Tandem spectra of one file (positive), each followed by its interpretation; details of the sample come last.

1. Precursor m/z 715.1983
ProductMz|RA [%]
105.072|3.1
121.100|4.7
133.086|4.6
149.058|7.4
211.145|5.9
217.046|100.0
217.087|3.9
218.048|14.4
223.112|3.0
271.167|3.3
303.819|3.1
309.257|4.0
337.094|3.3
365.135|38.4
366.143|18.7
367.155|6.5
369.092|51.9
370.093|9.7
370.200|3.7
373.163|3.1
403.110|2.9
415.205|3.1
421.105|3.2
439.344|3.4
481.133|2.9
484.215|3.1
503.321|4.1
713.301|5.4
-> Tentative composition C36H36NaO14+. This scan alone may not settle the call. Confidence 0.77. Observed at 363 s.
Annotated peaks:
m/z 121.100 C9H13+
m/z 133.086 C6H13O3+
m/z 149.058 C9H9O2+
m/z 217.046 C10H10NaO4+
m/z 365.135 C20H22NaO5+
m/z 366.143 C20H23NaO5+•

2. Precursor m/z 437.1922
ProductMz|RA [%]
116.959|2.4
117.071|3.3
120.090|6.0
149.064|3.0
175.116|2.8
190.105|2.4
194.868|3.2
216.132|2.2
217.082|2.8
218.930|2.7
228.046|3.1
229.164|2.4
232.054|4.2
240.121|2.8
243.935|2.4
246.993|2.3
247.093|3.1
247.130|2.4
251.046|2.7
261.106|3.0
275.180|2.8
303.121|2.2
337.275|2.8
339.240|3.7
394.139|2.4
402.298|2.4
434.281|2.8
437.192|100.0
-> Tentative composition C24H30NaO6+. This scan alone may not settle the call. Observed at 364 s.

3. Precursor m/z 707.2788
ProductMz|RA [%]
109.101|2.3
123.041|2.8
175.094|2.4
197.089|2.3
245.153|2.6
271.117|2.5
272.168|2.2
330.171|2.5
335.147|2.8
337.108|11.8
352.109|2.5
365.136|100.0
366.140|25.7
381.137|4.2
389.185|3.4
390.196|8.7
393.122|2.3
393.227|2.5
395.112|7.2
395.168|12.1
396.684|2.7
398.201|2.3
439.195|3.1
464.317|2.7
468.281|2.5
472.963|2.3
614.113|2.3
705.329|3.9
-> Tentative composition C40H44NaO10+. This scan alone may not settle the call. Confidence 0.72. Observed at 367 s.
Annotated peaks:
m/z 337.108 C11H22NaO10+
m/z 395.112 C22H19O7+

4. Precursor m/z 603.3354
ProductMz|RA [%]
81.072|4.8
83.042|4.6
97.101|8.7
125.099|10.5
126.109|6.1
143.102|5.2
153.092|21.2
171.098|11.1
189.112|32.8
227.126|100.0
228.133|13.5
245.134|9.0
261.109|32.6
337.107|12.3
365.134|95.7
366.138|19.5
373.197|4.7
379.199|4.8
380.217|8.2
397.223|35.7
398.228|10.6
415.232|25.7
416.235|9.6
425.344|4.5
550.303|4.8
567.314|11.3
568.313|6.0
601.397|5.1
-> Tentative composition C30H51O12+. This scan alone may not settle the call. Observed at 369 s.

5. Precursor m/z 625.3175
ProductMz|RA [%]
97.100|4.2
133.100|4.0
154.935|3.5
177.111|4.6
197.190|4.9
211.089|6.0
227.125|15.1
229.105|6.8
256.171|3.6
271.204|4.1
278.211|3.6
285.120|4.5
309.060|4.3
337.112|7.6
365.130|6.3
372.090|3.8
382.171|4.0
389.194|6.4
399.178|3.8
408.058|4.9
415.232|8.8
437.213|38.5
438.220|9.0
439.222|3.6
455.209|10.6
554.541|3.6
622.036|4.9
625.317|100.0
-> Tentative composition C30H50NaO12+. Confidence 0.54. Observed at 369 s.
Annotated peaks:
m/z 97.100 C7H13+
m/z 133.100 C10H13+
m/z 177.111 C8H17O4+
m/z 197.190 C13H25O+
m/z 227.125 C10H20NaO4+
m/z 229.105 C11H17O5+
m/z 271.204 C19H27O+
m/z 309.060 C14H13O8+
m/z 337.112 C13H21O10+
m/z 389.194 C20H30NaO6+
m/z 415.232 C21H35O8+
m/z 625.317 C30H50NaO12+ precursor

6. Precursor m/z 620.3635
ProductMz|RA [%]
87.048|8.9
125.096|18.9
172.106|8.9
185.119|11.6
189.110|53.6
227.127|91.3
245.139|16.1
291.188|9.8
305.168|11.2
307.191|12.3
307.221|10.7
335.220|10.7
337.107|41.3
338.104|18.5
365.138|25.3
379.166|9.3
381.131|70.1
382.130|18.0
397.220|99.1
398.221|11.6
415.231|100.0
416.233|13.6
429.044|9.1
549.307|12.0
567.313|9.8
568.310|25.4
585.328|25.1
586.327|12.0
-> Tentative composition C30H54NO12+. Confidence 0.83. Observed at 369 s.
Annotated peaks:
m/z 125.096 C8H13O+
m/z 185.119 C13H15N+•
m/z 227.127 C12H19O4+
m/z 245.139 C15H19NO2+•
m/z 307.191 C18H27O4+
m/z 335.220 C20H31O4+
m/z 337.107 C20H17O5+
m/z 397.220 C21H33O7+
m/z 415.231 C21H35O8+
m/z 549.307 C30H45O9+ (loss of H9NO3)
m/z 567.313 C30H47O10+ (loss of 2 H2O + NH3)
m/z 568.310 C29H46NO10+ (loss of CH8O2)
m/z 585.328 C30H49O11+ (loss of H2O + NH3)

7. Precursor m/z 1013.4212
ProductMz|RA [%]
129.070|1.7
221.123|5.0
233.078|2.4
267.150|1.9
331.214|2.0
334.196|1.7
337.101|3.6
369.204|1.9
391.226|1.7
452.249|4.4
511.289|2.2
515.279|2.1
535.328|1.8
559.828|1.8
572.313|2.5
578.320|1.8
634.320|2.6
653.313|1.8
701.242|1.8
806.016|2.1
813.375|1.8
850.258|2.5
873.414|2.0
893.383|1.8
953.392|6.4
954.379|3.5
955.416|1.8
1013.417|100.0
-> Tentative composition C46H70NaO23+. This scan alone may not settle the call. Confidence 0.69. Observed at 371 s.
Annotated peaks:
m/z 129.070 C10H9+
m/z 233.078 C11H14NaO4+
m/z 391.226 C26H31O3+
m/z 452.249 C35H32+•
m/z 634.320 C30H50O14+•
m/z 813.375 C36H61O20+
m/z 953.392 C44H66NaO21+ (loss of C2H4O2)
m/z 1013.417 C46H70NaO23+ precursor

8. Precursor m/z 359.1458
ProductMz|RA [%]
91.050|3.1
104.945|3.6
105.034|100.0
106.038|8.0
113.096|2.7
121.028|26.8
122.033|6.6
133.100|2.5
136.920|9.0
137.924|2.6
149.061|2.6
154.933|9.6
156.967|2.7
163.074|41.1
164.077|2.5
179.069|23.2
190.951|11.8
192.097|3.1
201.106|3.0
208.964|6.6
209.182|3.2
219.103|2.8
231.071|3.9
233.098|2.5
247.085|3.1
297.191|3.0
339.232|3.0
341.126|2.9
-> Composition C20H23O6+; not identified further. This scan alone may not settle the call. Observed at 373 s.

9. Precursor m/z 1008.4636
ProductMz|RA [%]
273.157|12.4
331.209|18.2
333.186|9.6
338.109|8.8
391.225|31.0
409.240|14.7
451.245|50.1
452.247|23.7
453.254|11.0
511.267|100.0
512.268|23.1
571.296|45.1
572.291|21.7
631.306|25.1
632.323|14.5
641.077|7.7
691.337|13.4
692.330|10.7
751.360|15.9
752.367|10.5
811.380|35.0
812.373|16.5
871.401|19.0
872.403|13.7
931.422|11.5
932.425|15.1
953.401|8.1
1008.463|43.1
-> Tentative composition C46H74NO23+. Another ion of the same compound would help confirm this. Confidence 0.68. Observed at 373 s.
Annotated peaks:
m/z 331.209 C17H31O6+
m/z 391.225 C26H31O3+
m/z 409.240 C19H37O9+
m/z 451.245 C28H35O5+
m/z 453.254 C35H33+
m/z 511.267 C30H39O7+
m/z 571.296 C25H47O14+
m/z 572.291 C24H46NO14+
m/z 691.337 C29H55O18+
m/z 692.330 C28H54NO18+
m/z 752.367 C34H58NO17+
m/z 811.380 C33H63O22+
m/z 812.373 C32H62NO22+
m/z 872.403 C45H62NO16+
m/z 931.422 C40H69NO23+•
m/z 932.425 C44H68O21+•
m/z 1008.463 C46H74NO23+ precursor

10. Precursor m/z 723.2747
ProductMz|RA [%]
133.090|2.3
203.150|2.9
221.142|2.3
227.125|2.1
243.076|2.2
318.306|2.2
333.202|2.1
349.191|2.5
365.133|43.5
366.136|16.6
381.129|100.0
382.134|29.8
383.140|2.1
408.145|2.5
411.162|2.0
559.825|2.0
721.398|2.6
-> Tentative composition C40H44NaO11+. This scan alone may not settle the call. Confidence 0.79. Observed at 373 s.
Annotated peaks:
m/z 365.133 C29H17+
m/z 381.129 C20H22NaO6+

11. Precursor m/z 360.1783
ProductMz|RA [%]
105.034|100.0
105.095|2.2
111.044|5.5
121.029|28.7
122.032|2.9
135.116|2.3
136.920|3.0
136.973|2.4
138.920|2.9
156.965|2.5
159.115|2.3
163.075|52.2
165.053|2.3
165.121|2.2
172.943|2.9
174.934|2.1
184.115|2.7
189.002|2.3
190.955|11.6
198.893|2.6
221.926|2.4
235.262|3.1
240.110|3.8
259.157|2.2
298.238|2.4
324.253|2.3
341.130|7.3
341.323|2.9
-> [M+NH4]+ of C20H22O5; a weak lead is Di(propylene glycol) dibenzoate, CC(COCC(C)OC(=O)c1ccccc1)OC(=O)c1ccccc1 or something close to it. Confidence 0.56. Observed at 377 s.
Annotated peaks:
m/z 105.034 C7H5O+
m/z 111.044 C6H7O2+
m/z 121.029 C7H5O2+
m/z 163.075 C10H11O2+
Chance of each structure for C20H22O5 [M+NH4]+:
0.17 Di(propylene glycol) dibenzoate, CC(COCC(C)OC(=O)c1ccccc1)OC(=O)c1ccccc1
0.16 2-(2-benzoyloxypropoxy)propyl benzoate, CC(COC(=O)c1ccccc1)OCC(C)OC(=O)c1ccccc1
0.04 3-(3-benzoyloxypropoxy)propyl benzoate, O=C(OCCCOCCCOC(=O)c1ccccc1)c1ccccc1
0.63 not listed

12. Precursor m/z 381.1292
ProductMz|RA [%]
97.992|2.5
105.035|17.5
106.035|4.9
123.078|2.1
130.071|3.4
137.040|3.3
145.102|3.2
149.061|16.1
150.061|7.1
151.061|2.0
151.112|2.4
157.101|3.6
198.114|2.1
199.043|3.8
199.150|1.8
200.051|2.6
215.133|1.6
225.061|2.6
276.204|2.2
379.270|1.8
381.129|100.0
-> Tentative composition C20H22NaO6+. This scan alone may not settle the call. Observed at 382 s.

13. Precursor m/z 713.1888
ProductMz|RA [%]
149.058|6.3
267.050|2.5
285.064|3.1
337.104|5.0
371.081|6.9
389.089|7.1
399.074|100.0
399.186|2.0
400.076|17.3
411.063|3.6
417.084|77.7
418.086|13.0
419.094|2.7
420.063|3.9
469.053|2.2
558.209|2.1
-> Formula candidates: C25H38N4O18P+ (100% of fragment height). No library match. Observed at 383 s.

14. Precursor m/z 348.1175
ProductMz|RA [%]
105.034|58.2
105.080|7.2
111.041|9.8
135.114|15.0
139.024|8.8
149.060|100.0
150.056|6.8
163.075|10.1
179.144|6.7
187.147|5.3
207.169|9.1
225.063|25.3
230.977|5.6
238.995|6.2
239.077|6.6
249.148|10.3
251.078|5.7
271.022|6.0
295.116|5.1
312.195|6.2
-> Formula candidates: C12H24NNaO7P+ (70% of fragment height). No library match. Observed at 384 s.

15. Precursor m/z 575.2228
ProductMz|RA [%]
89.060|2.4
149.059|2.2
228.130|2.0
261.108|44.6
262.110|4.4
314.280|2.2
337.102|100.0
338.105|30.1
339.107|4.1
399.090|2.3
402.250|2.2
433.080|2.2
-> Tentative composition C31H36NaO9+. Observed at 387 s.

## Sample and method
Organism: Homo sapiens
Instrument: maXis
Study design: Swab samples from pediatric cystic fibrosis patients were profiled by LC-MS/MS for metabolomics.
Clinical group: pediatric cystic fibrosis
Method: maXis LC-MS/MS
Data set: Pediatric CF samples
Repository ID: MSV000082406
